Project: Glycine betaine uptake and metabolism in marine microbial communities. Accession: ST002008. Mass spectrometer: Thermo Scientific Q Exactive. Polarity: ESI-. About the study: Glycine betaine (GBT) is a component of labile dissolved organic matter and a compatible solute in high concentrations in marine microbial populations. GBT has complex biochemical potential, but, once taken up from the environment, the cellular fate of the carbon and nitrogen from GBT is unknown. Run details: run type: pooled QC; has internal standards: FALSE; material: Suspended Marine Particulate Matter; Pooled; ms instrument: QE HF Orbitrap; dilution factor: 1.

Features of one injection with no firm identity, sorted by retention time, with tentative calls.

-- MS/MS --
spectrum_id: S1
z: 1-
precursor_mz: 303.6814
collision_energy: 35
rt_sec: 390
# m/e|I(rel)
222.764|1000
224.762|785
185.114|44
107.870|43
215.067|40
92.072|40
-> Reads as inorganic or metal-containing ion. Confidence 0.65.

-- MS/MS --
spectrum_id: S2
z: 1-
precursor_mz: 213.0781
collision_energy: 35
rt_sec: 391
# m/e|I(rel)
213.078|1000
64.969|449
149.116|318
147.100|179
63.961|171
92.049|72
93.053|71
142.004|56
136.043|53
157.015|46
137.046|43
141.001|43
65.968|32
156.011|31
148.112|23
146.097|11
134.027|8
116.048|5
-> Precursor loses C4H8 to 157.015. No confident formula. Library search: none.

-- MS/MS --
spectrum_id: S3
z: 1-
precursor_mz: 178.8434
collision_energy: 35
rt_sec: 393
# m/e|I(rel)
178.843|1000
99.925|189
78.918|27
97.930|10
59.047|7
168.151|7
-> Reads as inorganic or metal-containing ion. Confidence 0.80.
